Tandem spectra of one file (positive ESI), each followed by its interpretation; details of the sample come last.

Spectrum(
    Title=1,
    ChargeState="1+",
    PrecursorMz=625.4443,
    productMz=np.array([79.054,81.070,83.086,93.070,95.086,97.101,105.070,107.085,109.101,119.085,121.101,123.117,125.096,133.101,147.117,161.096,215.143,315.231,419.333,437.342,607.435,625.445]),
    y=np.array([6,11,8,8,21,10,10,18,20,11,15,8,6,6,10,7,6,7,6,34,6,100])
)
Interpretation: Ion formula probably C39H61O6+. This scan alone may not settle the call. tR 7.9 min.
Peak formulas, by exact mass: 625.445 precursor; 607.435 C39H59O5+ (loss of H2O); 437.342 C30H45O2+; 315.231 C21H31O2+; 215.143 C15H19O+; 161.096 C11H13O+; 147.117 C11H15+; 133.101 C10H13+; 123.117 C9H15+; 119.085 C9H11+; 109.101 C8H13+; 107.085 C8H11+; 105.070 C8H9+; 97.101 C7H13+; 95.086 C7H11+; 93.070 C7H9+; 83.086 C6H11+; 81.070 C6H9+; 79.054 C6H7+
Structure candidates for C39H60O6 [M+H]+, most likely first: CC=C(C)C(=O)OC1CC(C)(C)CC2C3=CCC4C5(C)CCC(OC(=O)CCC)C(C)(C)C5CCC4(C)C3(C)CCC12C(=O)O: 0.08; CCCC(=O)OC1CCC2(C)C(CCC3(C)C2CC=C2C4CC(C)(C)CC(OC(=O)C=C(C)C)C4(C(=O)O)CCC23C)C1(C)C: 0.07; CC=C(C)C(=O)OC1CC(C)(C)CC2C3=CCC4C5(C)CCC(OC(=O)C(C)C)C(C)(C)C5CCC4(C)C3(C)CCC12C(=O)O: 0.03; none of these: 0.82

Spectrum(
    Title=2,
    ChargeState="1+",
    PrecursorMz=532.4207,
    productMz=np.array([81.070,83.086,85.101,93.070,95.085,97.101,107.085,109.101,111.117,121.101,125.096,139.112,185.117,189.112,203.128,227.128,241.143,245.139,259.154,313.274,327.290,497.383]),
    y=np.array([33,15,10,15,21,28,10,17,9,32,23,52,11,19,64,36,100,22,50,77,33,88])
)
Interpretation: Ion formula probably C29H58NO7+. tR 7.9 min.
Peak formulas, by exact mass: 497.383 C29H53O6+ (loss of H2O + NH3); 327.290 C20H39O3+; 313.274 C19H37O3+; 259.154 C13H23O5+; 245.139 C12H21O5+; 241.143 C13H21O4+; 227.128 C12H19O4+; 203.128 C10H19O4+; 189.112 C9H17O4+; 185.117 C10H17O3+; 139.112 C9H15O+; 111.117 C8H15+; 109.101 C8H13+; 107.085 C8H11+; 97.101 C7H13+; 95.085 C7H11+; 93.070 C7H9+; 85.101 C6H13+; 83.086 C6H11+; 81.070 C6H9+

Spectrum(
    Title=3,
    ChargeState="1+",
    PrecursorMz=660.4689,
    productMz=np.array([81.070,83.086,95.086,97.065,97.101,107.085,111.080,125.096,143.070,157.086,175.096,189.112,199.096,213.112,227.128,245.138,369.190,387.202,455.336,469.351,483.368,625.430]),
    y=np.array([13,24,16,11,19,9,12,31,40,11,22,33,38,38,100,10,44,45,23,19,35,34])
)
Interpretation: Ion formula probably C35H66NO10+. tR 7.9 min.
Peak formulas, by exact mass: 625.430 C35H61O9+ (loss of H2O + NH3); 483.368 C28H51O6+; 469.351 C27H49O6+; 455.336 C26H47O6+; 387.202 C19H31O8+; 245.138 C12H21O5+; 227.128 C12H19O4+; 213.112 C11H17O4+; 199.096 C10H15O4+; 189.112 C9H17O4+; 175.096 C8H15O4+; 157.086 C8H13O3+; 143.070 C7H11O3+; 111.080 C7H11O+; 107.085 C8H11+; 97.101 C7H13+; 97.065 C6H9O+; 95.086 C7H11+; 83.086 C6H11+; 81.070 C6H9+

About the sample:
Species named by the depositors: Homo sapiens
Acquired on: Q Exactive
Study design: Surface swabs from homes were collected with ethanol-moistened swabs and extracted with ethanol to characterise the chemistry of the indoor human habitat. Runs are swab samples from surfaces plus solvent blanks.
Material: surface swab
Extract: ethanol
Setting: house
Dataset: Homechem LCMS data
Accession: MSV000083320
